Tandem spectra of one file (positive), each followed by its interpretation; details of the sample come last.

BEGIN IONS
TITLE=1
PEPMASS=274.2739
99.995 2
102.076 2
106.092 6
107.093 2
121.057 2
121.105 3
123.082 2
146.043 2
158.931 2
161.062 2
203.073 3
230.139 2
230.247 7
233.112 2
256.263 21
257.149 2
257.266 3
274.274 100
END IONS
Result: Best ion formula, uncertain: C16H36NO2+. Retention 296 s.

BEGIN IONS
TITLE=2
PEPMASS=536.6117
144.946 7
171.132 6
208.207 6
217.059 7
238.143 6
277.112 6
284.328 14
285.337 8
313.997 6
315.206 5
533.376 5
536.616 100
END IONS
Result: Best ion formula, uncertain: C37H78N+. Retention 384 s.

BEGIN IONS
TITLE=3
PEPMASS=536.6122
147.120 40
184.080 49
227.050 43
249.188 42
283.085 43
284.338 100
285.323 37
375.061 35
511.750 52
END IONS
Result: Best ion formula, uncertain: C37H78N+. Retention 395 s.

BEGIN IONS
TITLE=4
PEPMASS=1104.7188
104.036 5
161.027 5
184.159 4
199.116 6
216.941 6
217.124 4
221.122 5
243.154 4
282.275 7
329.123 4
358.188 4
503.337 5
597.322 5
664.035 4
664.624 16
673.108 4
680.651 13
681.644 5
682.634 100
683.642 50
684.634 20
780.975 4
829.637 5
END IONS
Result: Tentatively MIPC-D (C24), CCCCCCCCCCCCCCCCCCCCCC(O)C(O)C(=O)NC(COP(=O)(O)OC1C(O)C(O)C(O)C(O)C1OC1OC(CO)C(O)C(O)C1O)C(O)C(O)CCCCCCCCCCCCCC or a related isomer (C54H106NO19P, [M+H]+). (p = 0.52). Retention 398 s.
Ranked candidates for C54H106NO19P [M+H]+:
MIPC-D (C24), CCCCCCCCCCCCCCCCCCCCCC(O)C(O)C(=O)NC(COP(=O)(O)OC1C(O)C(O)C(O)C(O)C1OC1OC(CO)C(O)C(O)C1O)C(O)C(O)CCCCCCCCCCCCCC (0.10)
none of these (0.90)

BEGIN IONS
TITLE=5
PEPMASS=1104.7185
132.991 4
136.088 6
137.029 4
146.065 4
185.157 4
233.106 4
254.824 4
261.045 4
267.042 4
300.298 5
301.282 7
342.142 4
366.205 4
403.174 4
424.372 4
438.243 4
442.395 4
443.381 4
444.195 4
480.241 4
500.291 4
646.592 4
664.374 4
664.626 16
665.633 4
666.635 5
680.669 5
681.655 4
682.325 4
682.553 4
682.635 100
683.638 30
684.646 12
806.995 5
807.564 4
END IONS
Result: Tentatively MIPC-D (C24), CCCCCCCCCCCCCCCCCCCCCC(O)C(O)C(=O)NC(COP(=O)(O)OC1C(O)C(O)C(O)C(O)C1OC1OC(CO)C(O)C(O)C1O)C(O)C(O)CCCCCCCCCCCCCC or a related isomer (C54H106NO19P, [M+H]+). (p = 0.51). Retention 403 s.
Ranked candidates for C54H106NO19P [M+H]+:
MIPC-D (C24), CCCCCCCCCCCCCCCCCCCCCC(O)C(O)C(=O)NC(COP(=O)(O)OC1C(O)C(O)C(O)C(O)C1OC1OC(CO)C(O)C(O)C1O)C(O)C(O)CCCCCCCCCCCCCC (0.10)
none of these (0.90)

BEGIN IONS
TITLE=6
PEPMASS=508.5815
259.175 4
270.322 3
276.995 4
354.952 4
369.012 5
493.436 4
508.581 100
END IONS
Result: Best ion formula, uncertain: C35H74N+. This scan alone may not settle the call. Retention 404 s.

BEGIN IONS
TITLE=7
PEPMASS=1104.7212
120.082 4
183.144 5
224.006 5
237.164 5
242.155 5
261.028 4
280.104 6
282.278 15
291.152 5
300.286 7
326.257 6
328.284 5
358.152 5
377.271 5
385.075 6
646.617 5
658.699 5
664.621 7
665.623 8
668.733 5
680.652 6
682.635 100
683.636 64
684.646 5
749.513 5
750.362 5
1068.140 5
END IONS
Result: Peaks explained: 684.646 C42H87NO3P+, 682.635 C42H84NO5+, 646.617 C42H80NO3+, 377.271 C23H37O4+, 280.104 C10H18NO8+, 237.164 C18H21+. Tentatively MIPC-D (C24), CCCCCCCCCCCCCCCCCCCCCC(O)C(O)C(=O)NC(COP(=O)(O)OC1C(O)C(O)C(O)C(O)C1OC1OC(CO)C(O)C(O)C1O)C(O)C(O)CCCCCCCCCCCCCC or a related isomer (C54H106NO19P, [M+H]+). (p = 0.52). Retention 410 s.
Ranked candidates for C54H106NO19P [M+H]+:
MIPC-D (C24), CCCCCCCCCCCCCCCCCCCCCC(O)C(O)C(=O)NC(COP(=O)(O)OC1C(O)C(O)C(O)C(O)C1OC1OC(CO)C(O)C(O)C1O)C(O)C(O)CCCCCCCCCCCCCC (0.10)
none of these (0.90)

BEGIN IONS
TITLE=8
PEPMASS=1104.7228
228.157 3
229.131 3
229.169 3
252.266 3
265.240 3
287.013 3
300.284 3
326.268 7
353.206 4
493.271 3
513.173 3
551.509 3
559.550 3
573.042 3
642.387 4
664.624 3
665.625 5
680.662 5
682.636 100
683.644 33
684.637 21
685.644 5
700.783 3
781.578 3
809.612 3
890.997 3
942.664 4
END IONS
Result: Tentatively MIPC-D (C24), CCCCCCCCCCCCCCCCCCCCCC(O)C(O)C(=O)NC(COP(=O)(O)OC1C(O)C(O)C(O)C(O)C1OC1OC(CO)C(O)C(O)C1O)C(O)C(O)CCCCCCCCCCCCCC or a related isomer (C54H106NO19P, [M+H]+). (p = 0.52). Retention 412 s.
Ranked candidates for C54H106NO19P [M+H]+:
MIPC-D (C24), CCCCCCCCCCCCCCCCCCCCCC(O)C(O)C(=O)NC(COP(=O)(O)OC1C(O)C(O)C(O)C(O)C1OC1OC(CO)C(O)C(O)C1O)C(O)C(O)CCCCCCCCCCCCCC (0.10)
none of these (0.90)

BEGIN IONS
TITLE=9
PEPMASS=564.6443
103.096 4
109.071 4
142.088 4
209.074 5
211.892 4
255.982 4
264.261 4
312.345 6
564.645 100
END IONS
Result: Best ion formula, uncertain: C39H82N+. This scan alone may not settle the call. Retention 424 s.

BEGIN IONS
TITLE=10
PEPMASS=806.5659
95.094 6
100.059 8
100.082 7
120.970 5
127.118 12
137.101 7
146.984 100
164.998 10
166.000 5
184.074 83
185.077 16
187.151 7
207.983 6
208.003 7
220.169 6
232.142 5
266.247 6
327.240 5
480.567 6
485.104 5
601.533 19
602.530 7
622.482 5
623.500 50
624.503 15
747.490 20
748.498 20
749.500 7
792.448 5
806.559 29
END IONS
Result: Main product ions: 748.498 C42H71NO8P+, 622.482 C33H69NO7P+, 601.533 C36H74O4P+, 184.074 C5H15NO4P+, 146.984 C4H4O4P+, 120.970 C2H2O4P+. Ion C46H81NO8P+, likely [M+H]+ of C46H80NO8P; structure open. Likely class: Glycerophospholipids. (p = 0.75). Retention 428 s.

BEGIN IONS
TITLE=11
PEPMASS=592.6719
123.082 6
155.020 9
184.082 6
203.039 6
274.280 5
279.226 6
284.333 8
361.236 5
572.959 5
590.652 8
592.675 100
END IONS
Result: Best ion formula, uncertain: C41H86N+. This scan alone may not settle the call. Retention 433 s.

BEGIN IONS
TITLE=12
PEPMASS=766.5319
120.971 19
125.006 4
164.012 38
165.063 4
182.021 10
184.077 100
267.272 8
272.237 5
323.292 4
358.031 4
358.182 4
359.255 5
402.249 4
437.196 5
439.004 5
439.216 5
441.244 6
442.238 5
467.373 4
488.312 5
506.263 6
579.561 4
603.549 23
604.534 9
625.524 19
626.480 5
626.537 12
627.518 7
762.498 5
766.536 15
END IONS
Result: Assigned ions: 603.549 C36H76O4P+, 184.077 C12H10NO+. Best ion formula, uncertain: C41H78NNaO8P+. Likely class: Glycerophospholipids. (p = 0.55). Retention 440 s.

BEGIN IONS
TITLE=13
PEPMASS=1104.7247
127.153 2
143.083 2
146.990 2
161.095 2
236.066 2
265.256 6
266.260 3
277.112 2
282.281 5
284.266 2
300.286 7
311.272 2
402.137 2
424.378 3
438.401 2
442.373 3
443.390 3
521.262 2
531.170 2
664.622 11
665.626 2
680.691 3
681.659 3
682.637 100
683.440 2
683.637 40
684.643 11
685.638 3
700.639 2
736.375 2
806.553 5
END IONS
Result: Fragment formulas: 682.637 C42H84NO5+, 282.281 C18H36NO+, 265.256 C18H33O+. Tentatively MIPC-D (C24), CCCCCCCCCCCCCCCCCCCCCC(O)C(O)C(=O)NC(COP(=O)(O)OC1C(O)C(O)C(O)C(O)C1OC1OC(CO)C(O)C(O)C1O)C(O)C(O)CCCCCCCCCCCCCC or a related isomer (C54H106NO19P, [M+H]+). (p = 0.52). Retention 443 s.
Ranked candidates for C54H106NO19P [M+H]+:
MIPC-D (C24), CCCCCCCCCCCCCCCCCCCCCC(O)C(O)C(=O)NC(COP(=O)(O)OC1C(O)C(O)C(O)C(O)C1OC1OC(CO)C(O)C(O)C1O)C(O)C(O)CCCCCCCCCCCCCC (0.11)
none of these (0.89)

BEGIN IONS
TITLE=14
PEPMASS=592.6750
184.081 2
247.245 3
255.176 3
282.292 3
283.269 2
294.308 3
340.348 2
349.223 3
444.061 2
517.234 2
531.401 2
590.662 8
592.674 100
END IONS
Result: Best ion formula, uncertain: C41H86N+. Retention 449 s.

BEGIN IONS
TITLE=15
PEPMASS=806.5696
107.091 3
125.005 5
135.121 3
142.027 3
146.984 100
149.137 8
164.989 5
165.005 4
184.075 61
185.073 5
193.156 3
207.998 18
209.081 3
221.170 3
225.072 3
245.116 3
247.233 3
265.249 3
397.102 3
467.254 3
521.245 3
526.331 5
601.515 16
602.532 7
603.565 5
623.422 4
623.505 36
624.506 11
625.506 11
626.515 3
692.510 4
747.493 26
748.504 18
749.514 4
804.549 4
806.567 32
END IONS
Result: A weak lead: PC 38:6, C46H80NO8P, [M+H]+. (p = 0.58). Retention 466 s.

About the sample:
Instrument: maXis
Run details: run type: blank
Data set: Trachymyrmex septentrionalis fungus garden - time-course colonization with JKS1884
Keywords: Fungal garden, Ants, Trachymyrmex septentrionalis, Fungus-growing ants, Trichoderma sp.
